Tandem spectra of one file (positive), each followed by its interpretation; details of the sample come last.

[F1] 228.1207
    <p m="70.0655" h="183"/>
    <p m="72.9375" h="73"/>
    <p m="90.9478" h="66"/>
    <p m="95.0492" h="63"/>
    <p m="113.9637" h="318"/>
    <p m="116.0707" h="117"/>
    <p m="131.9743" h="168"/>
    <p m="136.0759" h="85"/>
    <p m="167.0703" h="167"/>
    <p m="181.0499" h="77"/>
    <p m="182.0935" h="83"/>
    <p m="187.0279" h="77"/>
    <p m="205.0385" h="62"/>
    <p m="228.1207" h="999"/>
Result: Best ion formula, uncertain: C9H19NNaO4+. It comes off at 0.6 min.

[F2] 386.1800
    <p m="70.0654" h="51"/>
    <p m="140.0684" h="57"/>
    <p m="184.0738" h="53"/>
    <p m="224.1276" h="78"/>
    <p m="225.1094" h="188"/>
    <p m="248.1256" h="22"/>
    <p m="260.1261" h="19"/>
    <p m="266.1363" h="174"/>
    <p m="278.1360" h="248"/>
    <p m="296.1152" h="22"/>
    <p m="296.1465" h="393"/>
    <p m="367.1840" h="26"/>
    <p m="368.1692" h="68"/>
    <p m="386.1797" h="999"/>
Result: Tentative formulas, best first: C16H29NNaO8+, score 0.20. Neutral losses: H2O to 368.1692, C6H10O5 to 224.1276. Small ions: 70.0654 C4H8N+. It comes off at 0.7 min.

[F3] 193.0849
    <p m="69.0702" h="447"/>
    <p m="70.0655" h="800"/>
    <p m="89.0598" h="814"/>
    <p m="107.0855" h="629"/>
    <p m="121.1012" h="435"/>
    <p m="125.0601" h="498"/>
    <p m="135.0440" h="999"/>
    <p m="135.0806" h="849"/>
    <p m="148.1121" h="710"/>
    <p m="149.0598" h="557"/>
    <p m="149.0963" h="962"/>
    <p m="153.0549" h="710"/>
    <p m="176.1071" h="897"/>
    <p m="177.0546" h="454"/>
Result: Neutral losses: CO2 to 149.0963, C3H2O3 to 107.0855. Small ions: 153.0549 C8H9O3+, 149.0963 C10H13O+, 135.0806 C9H11O+, 125.0601 C7H9O2+, 107.0855 C8H11+, 89.0598 C4H9O2+, 70.0655 C4H8N+, 69.0702 C5H9+. It comes off at 0.7 min.

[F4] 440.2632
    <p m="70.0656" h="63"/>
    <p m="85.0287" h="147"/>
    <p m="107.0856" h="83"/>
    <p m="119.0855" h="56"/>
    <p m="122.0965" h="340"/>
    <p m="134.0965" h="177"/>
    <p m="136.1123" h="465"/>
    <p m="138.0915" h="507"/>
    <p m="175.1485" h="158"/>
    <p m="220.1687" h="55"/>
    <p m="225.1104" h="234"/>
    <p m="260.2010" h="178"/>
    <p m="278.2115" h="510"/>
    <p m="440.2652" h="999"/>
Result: Tentative formulas, best first: C23H38NO7+, score 0.35. Neutral losses: C6H10O5 to 278.2115, C6H12O6 to 260.2010. Small ions: 138.0915 C8H12NO+, 136.1123 C9H14N+, 134.0965 C9H12N+, 122.0965 C8H12N+, 119.0855 C9H11+, 107.0856 C8H11+, 85.0287 C4H5O2+, 70.0656 C4H8N+. It comes off at 0.8 min.

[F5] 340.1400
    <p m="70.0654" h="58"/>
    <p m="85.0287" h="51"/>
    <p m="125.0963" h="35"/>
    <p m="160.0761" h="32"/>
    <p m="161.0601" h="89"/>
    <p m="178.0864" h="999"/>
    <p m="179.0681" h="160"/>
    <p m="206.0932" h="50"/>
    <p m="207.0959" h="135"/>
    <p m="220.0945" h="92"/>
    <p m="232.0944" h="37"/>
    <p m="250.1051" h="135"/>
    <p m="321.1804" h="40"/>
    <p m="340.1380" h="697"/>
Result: Tentative formulas, best first: C16H22NO7+, score 0.19. Neutral losses: C6H10O5 to 178.0864. Small ions: 85.0287 C4H5O2+, 70.0654 C4H8N+. It comes off at 0.8 min.

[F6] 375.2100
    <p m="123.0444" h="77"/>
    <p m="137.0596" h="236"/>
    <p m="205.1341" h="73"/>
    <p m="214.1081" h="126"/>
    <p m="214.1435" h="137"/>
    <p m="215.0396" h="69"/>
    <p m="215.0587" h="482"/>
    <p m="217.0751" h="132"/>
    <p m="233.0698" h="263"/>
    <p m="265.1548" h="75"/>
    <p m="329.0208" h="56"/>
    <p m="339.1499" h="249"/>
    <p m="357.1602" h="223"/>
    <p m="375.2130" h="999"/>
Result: Small ions: 123.0444 C7H7O2+. It comes off at 0.8 min.

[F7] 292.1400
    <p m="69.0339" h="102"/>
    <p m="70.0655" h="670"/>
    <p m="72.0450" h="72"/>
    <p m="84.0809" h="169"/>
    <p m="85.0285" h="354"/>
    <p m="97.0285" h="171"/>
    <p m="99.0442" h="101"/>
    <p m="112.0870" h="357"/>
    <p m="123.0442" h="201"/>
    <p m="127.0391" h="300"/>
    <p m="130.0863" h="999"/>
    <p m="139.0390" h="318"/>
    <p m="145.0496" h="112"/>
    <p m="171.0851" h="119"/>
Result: C12H22NO7+; most likely C12H21NO7 as [M+H]+. No structure assigned. This scan alone may not settle the call. Confidence 0.76. It comes off at 0.9 min.
Assigned peaks: m/z 145.0496 C6H9O4+ | m/z 139.0390 C7H7O3+ | m/z 130.0863 C6H12NO2+ | m/z 127.0391 C6H7O3+ | m/z 123.0442 C7H7O2+ | m/z 99.0442 C5H7O2+ | m/z 97.0285 C5H5O2+ | m/z 85.0285 C4H5O2+ | m/z 84.0809 C5H10N+ | m/z 72.0450 C3H6NO+ | m/z 70.0655 C4H8N+ | m/z 69.0339 C4H5O+

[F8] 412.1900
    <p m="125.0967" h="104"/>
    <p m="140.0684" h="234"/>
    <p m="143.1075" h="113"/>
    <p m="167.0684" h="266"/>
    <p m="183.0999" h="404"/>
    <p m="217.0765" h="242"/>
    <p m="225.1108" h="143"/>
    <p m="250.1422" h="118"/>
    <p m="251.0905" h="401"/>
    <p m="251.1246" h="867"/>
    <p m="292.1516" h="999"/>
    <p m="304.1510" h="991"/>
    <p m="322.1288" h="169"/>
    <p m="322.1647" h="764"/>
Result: Small ions: 143.1075 C8H15O2+. It comes off at 1.0 min.

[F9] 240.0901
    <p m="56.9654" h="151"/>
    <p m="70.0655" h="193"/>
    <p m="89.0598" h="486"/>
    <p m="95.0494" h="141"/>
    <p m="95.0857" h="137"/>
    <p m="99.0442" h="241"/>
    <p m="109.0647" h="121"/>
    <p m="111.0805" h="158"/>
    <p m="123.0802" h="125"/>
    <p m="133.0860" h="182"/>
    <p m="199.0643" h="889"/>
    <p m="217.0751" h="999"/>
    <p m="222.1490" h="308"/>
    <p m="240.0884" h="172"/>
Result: Small ions: 95.0857 C7H11+, 95.0494 C6H7O+, 89.0598 C4H9O2+, 70.0655 C4H8N+. It comes off at 1.0 min.

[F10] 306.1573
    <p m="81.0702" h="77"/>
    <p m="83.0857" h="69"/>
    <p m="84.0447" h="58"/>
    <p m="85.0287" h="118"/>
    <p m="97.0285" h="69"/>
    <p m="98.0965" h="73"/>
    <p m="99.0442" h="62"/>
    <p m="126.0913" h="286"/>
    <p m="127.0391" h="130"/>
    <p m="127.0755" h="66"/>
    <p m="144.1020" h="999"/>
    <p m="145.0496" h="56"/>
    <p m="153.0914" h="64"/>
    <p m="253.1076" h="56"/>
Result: Tentative formulas, best first: C12H25N3O4P+, score 0.09. Small ions: 144.1020 C7H14NO2+, 127.0755 C7H11O2+, 127.0391 C6H7O3+, 99.0442 C5H7O2+, 98.0965 C6H12N+, 97.0285 C5H5O2+, 85.0287 C4H5O2+, 84.0447 C4H6NO+, 83.0857 C6H11+, 81.0702 C6H9+. It comes off at 1.1 min.

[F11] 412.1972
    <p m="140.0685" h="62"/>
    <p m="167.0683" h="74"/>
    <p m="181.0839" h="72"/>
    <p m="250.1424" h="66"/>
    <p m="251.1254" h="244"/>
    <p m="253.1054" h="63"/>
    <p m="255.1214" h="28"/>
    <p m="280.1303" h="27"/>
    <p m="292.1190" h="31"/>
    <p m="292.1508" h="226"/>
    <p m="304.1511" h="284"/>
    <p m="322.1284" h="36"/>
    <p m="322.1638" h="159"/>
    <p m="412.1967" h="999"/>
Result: Best ion formula, uncertain: C20H30NO8+. Confidence 0.51. It comes off at 1.1 min.
Assigned peaks: m/z 412.1967 C20H30NO8+ precursor | m/z 322.1638 C17H24NO5+ (C3H6O3 lost) | m/z 322.1284 C16H20NO6+ (C4H10O2 lost) | m/z 292.1190 C15H18NO5+

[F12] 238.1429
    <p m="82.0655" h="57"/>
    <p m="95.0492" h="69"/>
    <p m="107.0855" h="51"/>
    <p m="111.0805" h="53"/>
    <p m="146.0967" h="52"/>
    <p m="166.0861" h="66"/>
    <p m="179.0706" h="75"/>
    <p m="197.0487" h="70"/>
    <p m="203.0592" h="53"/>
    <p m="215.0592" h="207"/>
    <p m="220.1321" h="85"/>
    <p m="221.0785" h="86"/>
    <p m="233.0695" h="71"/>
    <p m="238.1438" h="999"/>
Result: C13H20NO3+; most likely C13H19NO3 as [M+H]+. No structure assigned. This scan alone may not settle the call. Confidence 0.81. It comes off at 1.2 min.
Assigned peaks: m/z 238.1438 C13H20NO3+ precursor | m/z 179.0706 C10H11O3+ (C3H9N lost) | m/z 166.0861 C9H12NO2+ (C4H8O lost) | m/z 146.0967 C10H12N+ (C3H8O3 lost) | m/z 111.0805 C7H11O+ | m/z 107.0855 C8H11+ | m/z 95.0492 C6H7O+ | m/z 82.0655 C5H8N+

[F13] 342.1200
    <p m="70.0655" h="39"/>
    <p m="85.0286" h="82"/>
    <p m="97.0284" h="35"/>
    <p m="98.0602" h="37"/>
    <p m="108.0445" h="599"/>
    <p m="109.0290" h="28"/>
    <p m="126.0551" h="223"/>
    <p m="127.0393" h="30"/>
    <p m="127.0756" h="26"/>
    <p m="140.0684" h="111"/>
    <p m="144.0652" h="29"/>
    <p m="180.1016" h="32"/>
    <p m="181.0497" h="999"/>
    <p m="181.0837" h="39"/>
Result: Small ions: 126.0551 C6H8NO2+, 108.0445 C6H6NO+, 85.0286 C4H5O2+. It comes off at 1.2 min.

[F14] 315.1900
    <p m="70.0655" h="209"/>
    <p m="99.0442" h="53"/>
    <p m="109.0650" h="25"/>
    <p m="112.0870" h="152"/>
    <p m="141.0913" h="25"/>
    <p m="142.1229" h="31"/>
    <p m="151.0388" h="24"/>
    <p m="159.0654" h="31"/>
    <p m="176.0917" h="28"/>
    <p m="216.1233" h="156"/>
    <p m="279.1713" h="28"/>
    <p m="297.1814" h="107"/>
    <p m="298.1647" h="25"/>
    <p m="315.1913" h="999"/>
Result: C15H27N2O5+; most likely C15H26N2O5 as [M+H]+. No structure assigned. This scan alone may not settle the call. Confidence 0.76. It comes off at 1.3 min.
Assigned peaks: m/z 315.1913 C15H27N2O5+ precursor | m/z 298.1647 C15H24NO5+ (NH3 lost) | m/z 297.1814 C15H25N2O4+ (H2O lost) | m/z 279.1713 C15H23N2O3+ (2 H2O lost) | m/z 216.1233 C10H18NO4+ (C5H9NO lost) | m/z 176.0917 C7H14NO4+ | m/z 159.0654 C7H11O4+ | m/z 151.0388 C8H7O3+ | m/z 142.1229 C8H16NO+ | m/z 141.0913 C8H13O2+ | m/z 109.0650 C7H9O+ | m/z 99.0442 C5H7O2+ | m/z 70.0655 C4H8N+

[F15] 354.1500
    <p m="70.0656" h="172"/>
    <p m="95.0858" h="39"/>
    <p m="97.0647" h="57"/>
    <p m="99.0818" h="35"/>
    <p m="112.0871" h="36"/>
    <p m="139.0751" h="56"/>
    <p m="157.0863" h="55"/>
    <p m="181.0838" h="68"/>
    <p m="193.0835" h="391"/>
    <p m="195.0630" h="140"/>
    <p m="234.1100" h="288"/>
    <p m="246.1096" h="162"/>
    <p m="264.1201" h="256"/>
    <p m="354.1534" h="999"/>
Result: Small ions: 157.0863 C8H13O3+, 112.0871 C5H10N3+, 95.0858 C7H11+, 70.0656 C4H8N+. It comes off at 1.3 min.

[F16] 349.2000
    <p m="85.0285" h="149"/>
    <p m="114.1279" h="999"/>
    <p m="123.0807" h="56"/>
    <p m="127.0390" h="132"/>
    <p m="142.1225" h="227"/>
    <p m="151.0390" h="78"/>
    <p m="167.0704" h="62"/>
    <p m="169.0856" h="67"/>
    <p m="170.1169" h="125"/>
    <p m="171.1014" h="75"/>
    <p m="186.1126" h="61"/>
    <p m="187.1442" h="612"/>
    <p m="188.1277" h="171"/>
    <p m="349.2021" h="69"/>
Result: Small ions: 127.0390 C6H7O3+, 114.1279 C7H16N+, 85.0285 C4H5O2+. It comes off at 1.3 min.

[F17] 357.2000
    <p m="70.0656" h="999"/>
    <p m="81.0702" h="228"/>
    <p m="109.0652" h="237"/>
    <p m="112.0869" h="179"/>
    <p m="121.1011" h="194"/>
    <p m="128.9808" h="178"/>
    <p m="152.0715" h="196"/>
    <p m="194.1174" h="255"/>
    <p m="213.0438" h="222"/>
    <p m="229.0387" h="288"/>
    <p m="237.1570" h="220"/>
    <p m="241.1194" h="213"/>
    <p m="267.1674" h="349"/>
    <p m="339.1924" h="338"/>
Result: Small ions: 152.0715 C8H10NO2+, 112.0869 C5H10N3+, 109.0652 C7H9O+, 81.0702 C6H9+, 70.0656 C4H8N+. It comes off at 1.3 min.

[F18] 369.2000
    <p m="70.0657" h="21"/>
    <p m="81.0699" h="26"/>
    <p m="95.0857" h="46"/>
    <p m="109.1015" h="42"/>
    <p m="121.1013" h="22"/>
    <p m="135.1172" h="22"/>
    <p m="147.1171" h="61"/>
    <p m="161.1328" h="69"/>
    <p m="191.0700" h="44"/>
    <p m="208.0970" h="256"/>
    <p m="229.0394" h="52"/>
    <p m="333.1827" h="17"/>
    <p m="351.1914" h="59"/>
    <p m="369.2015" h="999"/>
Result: C18H29N2O6+; most likely C18H28N2O6 as [M+H]+. No structure assigned. This scan alone may not settle the call. Confidence 0.75. It comes off at 1.3 min.
Assigned peaks: m/z 369.2015 C18H29N2O6+ precursor | m/z 351.1914 C18H27N2O5+ (H2O lost) | m/z 333.1827 C18H25N2O4+ (2 H2O lost) | m/z 208.0970 C11H14NO3+ | m/z 191.0700 C11H11O3+ | m/z 161.1328 C12H17+ | m/z 147.1171 C11H15+ | m/z 135.1172 C10H15+ | m/z 109.1015 C8H13+ | m/z 95.0857 C7H11+ | m/z 81.0699 C6H9+ | m/z 70.0657 C4H8N+
Chance of each structure for C18H28N2O6 [M+H]+: O=C(Cc1ccccc1)NCCCCNCC(=O)C(O)C(O)C(O)CO (in silico), p=14% | something else, p=86%

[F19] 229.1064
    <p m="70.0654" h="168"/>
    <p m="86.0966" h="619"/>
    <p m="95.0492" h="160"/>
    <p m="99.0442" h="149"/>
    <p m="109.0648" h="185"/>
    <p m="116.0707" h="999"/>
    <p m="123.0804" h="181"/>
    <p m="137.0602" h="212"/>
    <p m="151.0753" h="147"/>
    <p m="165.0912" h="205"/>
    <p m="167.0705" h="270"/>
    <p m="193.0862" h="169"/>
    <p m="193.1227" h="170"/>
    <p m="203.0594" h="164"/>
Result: Neutral losses: 2 H2O to 193.0862, CH2O2 + H2O to 165.0912. Small ions: 109.0648 C7H9O+, 99.0442 C5H7O2+, 95.0492 C6H7O+, 86.0966 C5H12N+, 70.0654 C4H8N+. It comes off at 1.4 min.

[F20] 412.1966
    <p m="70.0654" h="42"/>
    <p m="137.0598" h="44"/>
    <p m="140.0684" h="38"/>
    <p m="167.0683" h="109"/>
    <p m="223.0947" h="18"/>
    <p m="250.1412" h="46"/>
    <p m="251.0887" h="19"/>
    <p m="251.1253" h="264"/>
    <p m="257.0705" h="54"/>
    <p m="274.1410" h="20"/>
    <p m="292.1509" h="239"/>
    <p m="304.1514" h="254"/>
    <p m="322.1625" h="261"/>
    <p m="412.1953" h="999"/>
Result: Best ion formula, uncertain: C20H30NO8+. Confidence 0.51. It comes off at 1.5 min.
Assigned peaks: m/z 412.1953 C20H30NO8+ precursor | m/z 137.0598 C8H9O2+ | m/z 70.0654 C4H8N+

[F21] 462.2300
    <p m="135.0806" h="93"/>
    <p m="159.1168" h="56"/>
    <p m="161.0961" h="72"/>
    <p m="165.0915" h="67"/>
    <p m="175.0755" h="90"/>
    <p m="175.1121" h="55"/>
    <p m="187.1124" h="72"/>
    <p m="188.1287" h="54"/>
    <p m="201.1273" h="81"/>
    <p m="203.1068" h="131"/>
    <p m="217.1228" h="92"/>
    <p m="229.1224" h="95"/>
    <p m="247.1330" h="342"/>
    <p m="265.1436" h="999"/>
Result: Tentatively dihydrophaseic acid 4-O-glucoside, CC(C=CC1(O)C2(C)COC1(C)CC(OC1OC(CO)C(O)C(O)C1O)C2)=CC(=O)O or a related isomer (C21H32O10, [M+NH4]+). Class: Prenol lipids. Confidence 0.67. It comes off at 1.6 min.
Assigned peaks: m/z 265.1436 C15H21O4+ | m/z 247.1330 C15H19O3+ | m/z 229.1224 C15H17O2+ | m/z 217.1228 C14H17O2+ | m/z 203.1068 C13H15O2+ | m/z 201.1273 C14H17O+ | m/z 188.1287 C9H18NO3+ | m/z 187.1124 C13H15O+ | m/z 175.1121 C12H15O+ | m/z 175.0755 C11H11O2+ | m/z 165.0915 C10H13O2+ | m/z 161.0961 C11H13O+ | m/z 159.1168 C12H15+ | m/z 135.0806 C9H11O+
Chance of each structure for C21H32O10 [M+NH4]+: dihydrophaseic acid 4-O-glucoside, CC(C=CC1(O)C2(C)COC1(C)CC(OC1OC(CO)C(O)C(O)C1O)C2)=CC(=O)O, p=43% | CC1C2(OC3OC(CO)C(O)C(O)C3O)CC34CC(=O)OC3(CC(O)C4C)C1(C)CO2, p=11% | something else, p=46%

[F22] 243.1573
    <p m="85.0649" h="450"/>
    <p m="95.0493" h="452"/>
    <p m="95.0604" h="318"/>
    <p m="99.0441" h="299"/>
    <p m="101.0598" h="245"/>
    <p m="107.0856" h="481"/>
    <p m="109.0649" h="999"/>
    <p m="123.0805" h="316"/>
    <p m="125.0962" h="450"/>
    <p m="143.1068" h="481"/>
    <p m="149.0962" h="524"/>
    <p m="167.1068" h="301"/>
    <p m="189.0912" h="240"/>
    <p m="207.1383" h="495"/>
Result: C13H23O4+; most likely C13H22O4 as [M+H]+. No structure assigned. Confidence 0.78. It comes off at 1.7 min.
Assigned peaks: m/z 207.1383 C13H19O2+ (2 H2O lost) | m/z 167.1068 C10H15O2+ (C3H8O2 lost) | m/z 149.0962 C10H13O+ (C3H10O3 lost) | m/z 143.1068 C8H15O2+ | m/z 109.0649 C7H9O+ | m/z 107.0856 C8H11+ | m/z 101.0598 C5H9O2+ | m/z 99.0441 C5H7O2+ | m/z 95.0493 C6H7O+ | m/z 85.0649 C5H9O+

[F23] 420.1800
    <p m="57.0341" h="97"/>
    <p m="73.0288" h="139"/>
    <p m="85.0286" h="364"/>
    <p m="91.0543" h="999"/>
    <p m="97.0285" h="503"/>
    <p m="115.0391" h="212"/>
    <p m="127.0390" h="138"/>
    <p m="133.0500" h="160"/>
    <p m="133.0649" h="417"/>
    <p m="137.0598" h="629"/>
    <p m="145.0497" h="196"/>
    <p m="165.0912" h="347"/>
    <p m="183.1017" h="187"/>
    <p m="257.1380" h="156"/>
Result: Tentative formulas, best first: C25H26NO5+, score 0.71; C17H30N3O7S+, score 0.22. The first would be C25H25NO5 as [M+H]+. Assuming C25H26NO5+: peaks explained: 183.1017 C10H15O3+, 165.0912 C10H13O2+, 145.0497 C6H9O4+, 137.0598 C8H9O2+, 133.0649 C9H9O+, 133.0500 C5H9O4+, 127.0390 C6H7O3+, 115.0391 C5H7O3+, 97.0285 C5H5O2+, 91.0543 C7H7+, 85.0286 C4H5O2+, 73.0288 C3H5O2+, 57.0341 C3H5O+. It comes off at 1.8 min.

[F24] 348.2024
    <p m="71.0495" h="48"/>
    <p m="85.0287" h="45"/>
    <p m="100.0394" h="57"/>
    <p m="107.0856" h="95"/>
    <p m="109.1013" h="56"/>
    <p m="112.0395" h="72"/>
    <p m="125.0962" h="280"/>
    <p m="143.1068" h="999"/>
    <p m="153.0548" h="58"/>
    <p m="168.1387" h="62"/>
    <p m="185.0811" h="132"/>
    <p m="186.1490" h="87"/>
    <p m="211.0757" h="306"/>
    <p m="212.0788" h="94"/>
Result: Best ion formula, uncertain: C16H30NO7+. This ion alone may not settle the call. Confidence 0.70. It comes off at 1.9 min.
Assigned peaks: m/z 186.1490 C10H20NO2+ | m/z 185.0811 C9H13O4+ | m/z 168.1387 C10H18NO+ | m/z 153.0548 C8H9O3+ | m/z 143.1068 C8H15O2+ | m/z 112.0395 C5H6NO2+ | m/z 109.1013 C8H13+ | m/z 107.0856 C8H11+ | m/z 100.0394 C4H6NO2+ | m/z 85.0287 C4H5O2+ | m/z 71.0495 C4H7O+

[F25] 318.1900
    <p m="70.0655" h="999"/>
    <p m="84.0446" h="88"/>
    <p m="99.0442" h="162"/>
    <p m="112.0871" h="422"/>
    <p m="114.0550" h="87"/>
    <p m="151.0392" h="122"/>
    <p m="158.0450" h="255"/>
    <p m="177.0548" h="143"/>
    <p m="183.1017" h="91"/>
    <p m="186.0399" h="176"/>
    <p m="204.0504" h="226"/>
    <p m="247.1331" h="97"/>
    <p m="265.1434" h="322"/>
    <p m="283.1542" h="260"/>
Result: C15H28NO6+; most likely C15H27NO6 as [M+H]+. No structure assigned. This scan alone may not settle the call. Confidence 0.73. It comes off at 2.0 min.
Assigned peaks: m/z 283.1542 C15H23O5+ (H2O + NH3 lost) | m/z 265.1434 C15H21O4+ (2 H2O + NH3 lost) | m/z 247.1331 C15H19O3+ (H9NO3 lost) | m/z 204.0504 C7H10NO6+ | m/z 183.1017 C10H15O3+ | m/z 158.0450 C6H8NO4+ | m/z 151.0392 C8H7O3+ | m/z 114.0550 C5H8NO2+ | m/z 99.0442 C5H7O2+ | m/z 84.0446 C4H6NO+ | m/z 70.0655 C4H8N+

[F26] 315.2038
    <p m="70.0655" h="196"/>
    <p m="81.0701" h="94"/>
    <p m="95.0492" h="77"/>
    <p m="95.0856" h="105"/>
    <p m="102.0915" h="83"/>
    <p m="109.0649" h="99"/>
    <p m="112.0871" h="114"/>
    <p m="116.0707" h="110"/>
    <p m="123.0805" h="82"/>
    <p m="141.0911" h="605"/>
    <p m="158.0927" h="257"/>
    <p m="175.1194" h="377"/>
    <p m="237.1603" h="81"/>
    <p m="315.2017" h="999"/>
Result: C14H27N4O4+; most likely C14H26N4O4 as [M+H]+. No structure assigned. Class: Carboxylic acids and derivatives. Confidence 0.89. It comes off at 2.0 min.
Assigned peaks: m/z 315.2017 C14H27N4O4+ precursor | m/z 237.1603 C13H21N2O2+ (CH6N2O2 lost) | m/z 175.1194 C6H15N4O2+ | m/z 158.0927 C6H12N3O2+ | m/z 141.0911 C8H13O2+ | m/z 116.0707 C5H10NO2+ | m/z 112.0871 C5H10N3+ | m/z 109.0649 C7H9O+ | m/z 102.0915 C5H12NO+ | m/z 95.0856 C7H11+ | m/z 95.0492 C6H7O+ | m/z 81.0701 C6H9+ | m/z 70.0655 C4H8N+
Chance of each structure for C14H26N4O4 [M+H]+: CCCCC(=O)CCC(=O)NC(CCCNC(=N)N)C(=O)O (in silico), p=13% | CCCCCC(=O)CC(=O)NC(CCCNC(=N)N)C(=O)O (in silico), p=4% | CCCC(=O)CCCC(=O)NC(CCCNC(=N)N)C(=O)O (in silico), p=3% | something else, p=80%

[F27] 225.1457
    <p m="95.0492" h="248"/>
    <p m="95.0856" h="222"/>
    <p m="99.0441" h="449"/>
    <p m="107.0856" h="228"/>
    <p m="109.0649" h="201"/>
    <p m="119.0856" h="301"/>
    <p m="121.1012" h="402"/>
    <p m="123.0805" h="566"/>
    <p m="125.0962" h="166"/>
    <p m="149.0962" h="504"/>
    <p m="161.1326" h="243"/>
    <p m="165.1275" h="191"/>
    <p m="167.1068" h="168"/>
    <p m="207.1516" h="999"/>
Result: Small ions: 149.0962 C10H13O+. It comes off at 2.0 min.

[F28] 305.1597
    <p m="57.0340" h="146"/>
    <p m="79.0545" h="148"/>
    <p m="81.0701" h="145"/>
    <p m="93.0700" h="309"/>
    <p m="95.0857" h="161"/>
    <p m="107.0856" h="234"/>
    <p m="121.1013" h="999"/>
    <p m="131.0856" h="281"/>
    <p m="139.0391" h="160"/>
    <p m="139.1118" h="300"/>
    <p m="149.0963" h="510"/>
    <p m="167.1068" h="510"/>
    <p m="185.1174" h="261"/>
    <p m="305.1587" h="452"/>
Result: C14H25O7+; most likely C14H24O7 as [M+H]+. No structure assigned. Confidence 0.79. It comes off at 2.2 min.
Assigned peaks: m/z 305.1587 C14H25O7+ precursor | m/z 185.1174 C10H17O3+ | m/z 167.1068 C10H15O2+ | m/z 149.0963 C10H13O+ | m/z 139.1118 C9H15O+ | m/z 139.0391 C7H7O3+ | m/z 131.0856 C10H11+ | m/z 107.0856 C8H11+ | m/z 95.0857 C7H11+ | m/z 93.0700 C7H9+ | m/z 81.0701 C6H9+ | m/z 79.0545 C6H7+ | m/z 57.0340 C3H5O+

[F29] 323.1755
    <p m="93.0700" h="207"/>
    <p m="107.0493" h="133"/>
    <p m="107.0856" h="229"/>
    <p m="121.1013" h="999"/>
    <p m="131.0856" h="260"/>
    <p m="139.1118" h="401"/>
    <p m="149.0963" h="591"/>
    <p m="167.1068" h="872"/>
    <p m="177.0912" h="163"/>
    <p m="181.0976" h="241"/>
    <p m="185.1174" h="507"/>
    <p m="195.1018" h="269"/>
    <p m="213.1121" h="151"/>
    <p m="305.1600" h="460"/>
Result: Tentative formulas, best first: C20H23N2O2+, score 0.21. Small ions: 149.0963 C10H13O+, 139.1118 C9H15O+, 131.0856 C10H11+, 107.0856 C8H11+, 107.0493 C7H7O+, 93.0700 C7H9+. It comes off at 2.2 min.

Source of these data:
Sample origin: Homo sapiens
Acquired on: Q Exactive
Preparation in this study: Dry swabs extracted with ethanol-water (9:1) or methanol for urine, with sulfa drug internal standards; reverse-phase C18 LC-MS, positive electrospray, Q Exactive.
Run details: extract: ethanol-water (9:1); method: C18 positive ESI, Q Exactive; material: feces; clinical group: healthy
Study: Amerindians UrbanizationGradient
